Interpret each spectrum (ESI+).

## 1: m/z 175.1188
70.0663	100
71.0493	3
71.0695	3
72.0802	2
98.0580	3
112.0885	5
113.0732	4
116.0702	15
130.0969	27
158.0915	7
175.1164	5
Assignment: [M+H]+ of C6H14N4O2, probably Arginine, NC(N)=NCCCC(N)C(=O)O. RT 0.2 min.

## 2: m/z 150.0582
56.0549	3
61.0131	100
72.0038	7
74.0247	17
74.0605	3
84.0450	36	C4H6NO+ (CH6OS lost)
85.0141	3
85.0469	3
87.0264	29	C4H7S+ (CH5NO2 lost)
102.0549	31	C4H8NO2+ (CH4S lost)
104.0526	25	C4H10NS+ (CH2O2 lost)
105.0012	8	C3H5O2S+ (C2H7N lost)
128.9883	6
133.0315	34	C5H9O2S+ (NH3 lost)
134.0352	3
150.0578	4	C5H12NO2S+ (precursor)
Assignment: [M+H]+ of C5H11NO2S: Methionine, CSCCC(N)C(=O)O. Class: Carboxylic acids and derivatives. Confidence 0.96. RT 0.3 min.
Ranked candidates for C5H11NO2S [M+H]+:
Methionine, CSCCC(N)C(=O)O (96%)
other (4%)

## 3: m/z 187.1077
70.0662	36
72.0816	3
84.0808	18	C5H10N+
85.0407	3
86.0970	3
96.0811	2
98.0589	2
110.0248	2
116.0707	100	C5H10NO2+ (C3H5NO lost)
117.0738	4
130.0852	12
147.1153	2
175.1190	3
Assignment: Ion C8H15N2O3+, likely [M+H]+ of C8H14N2O3; structure open. Class: Carboxylic acids and derivatives. This scan alone may not settle the call. Confidence 0.93. RT 0.3 min.
Ranked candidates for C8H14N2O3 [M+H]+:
Alanyl-proline, CC(N)C(=O)N1CCCC1C(=O)O (39%)
other (61%)

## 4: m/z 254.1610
98.0606	7	C5H8NO+
122.0968	3
125.0707	19	C6H9N2O+
154.0741	3
167.1176	26	C9H15N2O+ (C2H5N3O lost)
168.1209	2
194.1276	4
195.1127	100	C10H15N2O2+ (CH5N3 lost)
196.1159	9
254.1607	11	C11H20N5O2+ (precursor)
Assignment: [M+H]+ of C11H19N5O2; a weak lead is Verpacamide A, NC(N)=NCCCC1NC(=O)C2CCCN2C1=O or something close to it. Class: Carboxylic acids and derivatives. Confidence 0.68. RT 0.4 min.
Ranked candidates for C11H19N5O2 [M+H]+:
Verpacamide A, NC(N)=NCCCC1NC(=O)C2CCCN2C1=O (68%)
other (32%)

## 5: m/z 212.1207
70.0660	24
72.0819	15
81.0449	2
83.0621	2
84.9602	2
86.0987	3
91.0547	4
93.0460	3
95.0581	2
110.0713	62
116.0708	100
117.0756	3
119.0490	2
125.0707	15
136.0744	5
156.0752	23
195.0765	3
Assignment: By mass alone: 110.0713 C5H8N3+. Formula: undetermined. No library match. RT 0.4 min.

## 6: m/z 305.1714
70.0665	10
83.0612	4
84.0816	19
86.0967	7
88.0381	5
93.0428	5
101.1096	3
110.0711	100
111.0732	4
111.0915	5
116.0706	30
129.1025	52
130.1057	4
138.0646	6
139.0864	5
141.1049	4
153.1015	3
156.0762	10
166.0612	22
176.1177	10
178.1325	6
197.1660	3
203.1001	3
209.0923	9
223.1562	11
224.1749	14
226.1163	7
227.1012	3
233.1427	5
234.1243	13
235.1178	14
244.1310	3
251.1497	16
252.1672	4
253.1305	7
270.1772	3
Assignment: By mass alone: 156.0762 C6H10N3O2+, 129.1025 C6H13N2O+, 116.0706 C5H10NO2+, 110.0711 C5H8N3+, 86.0967 C5H12N+. Formula candidates: C14H21N6O2+ (75% of fragment height). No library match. RT 0.4 min.

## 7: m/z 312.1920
70.0663	19
72.0813	4
98.0596	4
110.0712	9	C5H8N3+
116.0716	23
117.0725	3
129.1008	5
136.0763	2
149.0569	2
156.0735	3
168.0540	2
169.1347	8
197.1285	4
213.1235	100	C10H17N2O3+ (C5H9NO lost)
214.1281	9
235.1202	2
Assignment: [M+H]+ of C15H25N3O4; a weak lead is Val-pro-pro, CC(C)C(N)C(=O)N1CCCC1C(=O)N1CCCC1C(=O)O or something close to it. This scan alone may not settle the call. Confidence 0.61. RT 0.5 min.
Ranked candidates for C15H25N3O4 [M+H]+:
Val-pro-pro, CC(C)C(N)C(=O)N1CCCC1C(=O)N1CCCC1C(=O)O (61%)
other (39%)

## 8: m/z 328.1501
70.0663	5
84.0452	4	C4H6NO+
103.0539	3
120.0806	100	C8H10N+
121.0847	5
131.0484	4
149.0600	5	C9H9O2+
166.0860	49	C9H12NO2+
167.0901	2
181.0969	17	C9H13N2O2+
182.0994	3
209.0924	8	C10H13N2O3+
213.1211	2
Assignment: Best ion formula, uncertain: C14H22N3O6+. Class: Carboxylic acids and derivatives. Confidence 0.74. RT 0.5 min.

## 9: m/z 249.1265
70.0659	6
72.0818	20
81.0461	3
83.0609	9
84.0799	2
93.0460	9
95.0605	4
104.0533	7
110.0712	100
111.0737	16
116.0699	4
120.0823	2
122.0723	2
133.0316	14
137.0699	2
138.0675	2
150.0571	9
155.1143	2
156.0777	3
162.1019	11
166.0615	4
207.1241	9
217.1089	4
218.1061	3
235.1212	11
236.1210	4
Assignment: Best ion formula, uncertain: C10H21N2O3S+. The call may need more than this one scan. RT 0.6 min.

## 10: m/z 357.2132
70.0662	14
84.0445	2
86.0968	10	C5H12N+
130.0499	26	C5H8NO3+
147.0761	68	C5H11N2O3+
148.0612	4	C5H10NO4+
148.0776	4
183.1490	6	C10H19N2O+
185.1652	3
211.1450	3
227.1027	13	C10H15N2O4+
244.1288	100	C10H18N3O4+
245.1311	9
247.1293	2
357.2129	3	C16H29N4O5+ (precursor)
Assignment: [M+H]+ of C16H28N4O5; a weak lead is Ile-Pro-Gln, CCC(C)C(N)C(=O)N1CCCC1C(=O)NC(CCC(N)=O)C(=O)O or something close to it. Confidence 0.53. RT 0.6 min.
Ranked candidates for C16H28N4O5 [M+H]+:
Ile-Pro-Gln, CCC(C)C(N)C(=O)N1CCCC1C(=O)NC(CCC(N)=O)C(=O)O (38%)
Leu-Pro-Gln, CC(C)CC(N)C(=O)N1CCCC1C(=O)NC(CCC(N)=O)C(=O)O (20%)
other (42%)

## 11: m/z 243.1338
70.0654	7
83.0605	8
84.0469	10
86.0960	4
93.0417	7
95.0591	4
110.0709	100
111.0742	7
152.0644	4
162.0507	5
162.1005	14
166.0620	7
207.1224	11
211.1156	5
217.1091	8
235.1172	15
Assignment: Ion formula C11H19N2O4+; adduct and structure open. Another ion of the same compound would help confirm this. Some main peaks are unassigned, so the spectrum may be mixed. RT 0.7 min.

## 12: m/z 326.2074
70.0662	13
86.0973	13	C5H12N+
98.0601	4
116.0703	31	C5H10NO2+
126.0550	4
183.1474	6
185.0943	3
211.1435	5	C11H19N2O2+
213.1234	100	C10H17N2O3+
214.1281	10
215.1304	3
Assignment: [M+H]+ of C16H27N3O4; a weak lead is Ile-Pro-Pro, CCC(C)C(N)C(=O)N1CCCC1C(=O)N1CCCC1C(=O)O or something close to it. Class: Polypeptides. Confidence 0.52. RT 0.7 min.
Ranked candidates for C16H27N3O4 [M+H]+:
Ile-Pro-Pro, CCC(C)C(N)C(=O)N1CCCC1C(=O)N1CCCC1C(=O)O (34%)
Leu-Pro-Pro, CC(C)CC(N)C(=O)N1CCCC1C(=O)N1CCCC1C(=O)O (30%)
other (36%)

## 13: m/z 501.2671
70.0662	3
116.0712	3
129.0635	6
143.0832	9
147.0797	4
153.0648	4
166.0988	5
170.0931	5	C7H12N3O2+
171.0766	10	C7H11N2O3+
172.0709	9	C6H10N3O3+
181.0576	4
187.1073	100	C8H15N2O3+
188.1045	37
189.1084	3
198.0867	68	C8H12N3O3+
199.0921	11
212.1036	7	C9H14N3O3+
216.0978	35	C8H14N3O4+
217.1036	4
235.1196	3
238.1185	5	C11H16N3O3+
244.1282	8	C10H18N3O4+
253.1317	4
269.1614	5	C12H21N4O3+
271.1419	4
286.1776	4
297.1530	17
298.1573	5
315.1638	7
499.2912	4
Assignment: Best ion formula, uncertain: C21H37N6O8+. Confidence 0.55. RT 0.8 min.

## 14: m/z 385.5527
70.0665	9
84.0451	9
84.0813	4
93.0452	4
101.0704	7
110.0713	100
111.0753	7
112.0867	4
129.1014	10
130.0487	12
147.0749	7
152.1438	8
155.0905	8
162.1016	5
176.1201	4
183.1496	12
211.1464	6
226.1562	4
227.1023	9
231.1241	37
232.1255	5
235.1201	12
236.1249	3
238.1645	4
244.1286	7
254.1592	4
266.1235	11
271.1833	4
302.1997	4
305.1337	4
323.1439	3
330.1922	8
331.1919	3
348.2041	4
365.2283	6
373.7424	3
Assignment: By mass alone: 152.1438 C10H18N+, 110.0713 C5H8N3+, 101.0704 C4H9N2O+. Formula: undetermined. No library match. RT 0.8 min.

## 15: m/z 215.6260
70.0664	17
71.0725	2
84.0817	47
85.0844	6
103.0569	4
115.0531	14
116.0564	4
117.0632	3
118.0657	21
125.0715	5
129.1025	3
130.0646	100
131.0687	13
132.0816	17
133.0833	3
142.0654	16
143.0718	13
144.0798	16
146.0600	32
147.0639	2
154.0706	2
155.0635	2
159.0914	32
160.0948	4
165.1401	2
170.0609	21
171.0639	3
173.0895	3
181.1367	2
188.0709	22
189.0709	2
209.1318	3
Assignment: Formula: undetermined. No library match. RT 1.3 min.

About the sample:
Source given for the study: food metagenome
MS platform: maXis
Material: Cheese_cow_hard
Extract: ethanol-water (19:1)
Method: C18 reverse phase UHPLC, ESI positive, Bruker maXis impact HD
Setting: solid material, frozen
Title: GFOP - Food - Beverage - Data set 1
Keywords: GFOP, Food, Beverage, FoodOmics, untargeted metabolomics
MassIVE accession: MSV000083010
